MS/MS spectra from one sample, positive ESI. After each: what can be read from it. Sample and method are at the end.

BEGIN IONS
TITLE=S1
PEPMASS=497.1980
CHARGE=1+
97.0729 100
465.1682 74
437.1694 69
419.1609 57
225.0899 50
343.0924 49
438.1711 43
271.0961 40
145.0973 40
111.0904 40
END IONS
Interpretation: Formula: undetermined. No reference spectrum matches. Retention 1616 s.

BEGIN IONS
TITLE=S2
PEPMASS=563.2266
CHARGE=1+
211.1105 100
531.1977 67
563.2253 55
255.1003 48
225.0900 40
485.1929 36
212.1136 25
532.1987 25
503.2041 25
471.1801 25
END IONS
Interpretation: Losses from the precursor: CH4O to 531.1977, C2H4O2 to 503.2041. Formula candidates: C33H31N4O5+ (score 0.14, explains 100%). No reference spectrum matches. Retention 1620 s.

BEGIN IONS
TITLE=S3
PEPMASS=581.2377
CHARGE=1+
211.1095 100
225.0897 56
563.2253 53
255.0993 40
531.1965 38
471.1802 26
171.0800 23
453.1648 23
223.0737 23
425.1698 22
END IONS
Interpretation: Losses from the precursor: H2O to 563.2253. Formula candidates: C33H33N4O6+ (score 0.19, explains 100%). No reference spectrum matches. Retention 1618 s.

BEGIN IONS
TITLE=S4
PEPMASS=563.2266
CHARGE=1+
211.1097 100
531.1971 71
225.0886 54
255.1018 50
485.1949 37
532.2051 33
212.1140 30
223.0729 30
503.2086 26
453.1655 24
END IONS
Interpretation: Losses from the precursor: CH4O to 531.1971, C2H4O2 to 503.2086. Formula: undetermined. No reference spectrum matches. Retention 1614 s.

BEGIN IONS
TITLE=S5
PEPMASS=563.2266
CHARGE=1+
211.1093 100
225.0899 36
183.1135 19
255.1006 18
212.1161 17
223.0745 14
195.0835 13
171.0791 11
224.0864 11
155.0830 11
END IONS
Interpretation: Formula: undetermined. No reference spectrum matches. Retention 1617 s.

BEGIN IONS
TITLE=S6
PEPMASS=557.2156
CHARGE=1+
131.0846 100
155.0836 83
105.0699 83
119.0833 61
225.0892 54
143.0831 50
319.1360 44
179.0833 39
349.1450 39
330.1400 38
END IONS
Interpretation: Fragments with one fitting formula: 131.0846 C10H11+, 105.0699 C8H9+. Formula candidates: C28H38NaO8S+ (score 0.13, explains 100%). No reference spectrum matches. Retention 1612 s.

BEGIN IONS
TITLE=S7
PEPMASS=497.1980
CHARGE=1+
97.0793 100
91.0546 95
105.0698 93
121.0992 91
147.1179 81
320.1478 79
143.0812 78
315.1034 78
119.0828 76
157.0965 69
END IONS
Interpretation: Best ion formula, uncertain: C24H33O11+. This spectrum alone may not be enough to confirm it. Some main peaks are unassigned, so the spectrum may be mixed. Retention 1616 s.

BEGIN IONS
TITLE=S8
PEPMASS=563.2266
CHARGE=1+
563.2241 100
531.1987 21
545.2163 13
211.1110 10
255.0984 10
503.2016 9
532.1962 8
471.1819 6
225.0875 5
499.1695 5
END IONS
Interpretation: Losses from the precursor: H2O to 545.2163, CH4O to 531.1987. Formula: undetermined. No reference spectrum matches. Retention 1614 s.

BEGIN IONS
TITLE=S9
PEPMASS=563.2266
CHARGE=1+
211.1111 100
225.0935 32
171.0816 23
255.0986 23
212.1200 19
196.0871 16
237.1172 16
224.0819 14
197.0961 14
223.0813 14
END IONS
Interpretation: Formula: undetermined. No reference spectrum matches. Retention 1620 s.

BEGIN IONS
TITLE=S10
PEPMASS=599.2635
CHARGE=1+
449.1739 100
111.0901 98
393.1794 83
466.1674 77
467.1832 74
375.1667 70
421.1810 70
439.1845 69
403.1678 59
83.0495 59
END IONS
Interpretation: Fragments with one fitting formula: 83.0495 C5H7O+. Formula: undetermined. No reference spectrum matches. Retention 1613 s.

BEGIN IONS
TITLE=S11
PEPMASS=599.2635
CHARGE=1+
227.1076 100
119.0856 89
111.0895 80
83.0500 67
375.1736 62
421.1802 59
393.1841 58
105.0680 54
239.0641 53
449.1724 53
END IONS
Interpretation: Fragments with one fitting formula: 119.0856 C9H11+, 83.0500 C5H7O+. Formula: undetermined. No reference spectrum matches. Retention 1613 s.

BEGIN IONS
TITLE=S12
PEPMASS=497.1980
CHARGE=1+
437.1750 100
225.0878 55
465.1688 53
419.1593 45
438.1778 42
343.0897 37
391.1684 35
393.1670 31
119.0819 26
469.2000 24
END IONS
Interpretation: Losses from the precursor: C2H4O2 to 437.1750. Formula: undetermined. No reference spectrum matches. Retention 1612 s.

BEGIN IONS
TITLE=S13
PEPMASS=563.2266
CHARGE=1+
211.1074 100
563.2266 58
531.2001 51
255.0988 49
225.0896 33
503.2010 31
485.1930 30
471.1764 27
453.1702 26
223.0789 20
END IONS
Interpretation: Losses from the precursor: CH4O to 531.2001. Formula: undetermined. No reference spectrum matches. Retention 1617 s.

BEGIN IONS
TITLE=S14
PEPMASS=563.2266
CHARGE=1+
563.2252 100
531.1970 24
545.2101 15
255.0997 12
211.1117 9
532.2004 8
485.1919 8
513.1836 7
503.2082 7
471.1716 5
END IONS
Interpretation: Losses from the precursor: C2H4O2 to 503.2082. Formula: undetermined. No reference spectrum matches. Retention 1617 s.

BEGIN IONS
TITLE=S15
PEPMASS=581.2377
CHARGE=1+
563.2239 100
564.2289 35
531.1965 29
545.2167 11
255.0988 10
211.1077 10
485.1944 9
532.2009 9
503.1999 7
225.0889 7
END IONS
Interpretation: Losses from the precursor: H2O to 563.2239, 2 H2O to 545.2167. Formula: undetermined. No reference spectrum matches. Retention 1618 s.

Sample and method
Sample origin: Sarcandra hainanensis
Instrument: 6520B Q-TOF LC/MS
This injection: material: plant extract
Study: UPLC-MS/MS data of Sarcandra hainanensis extract
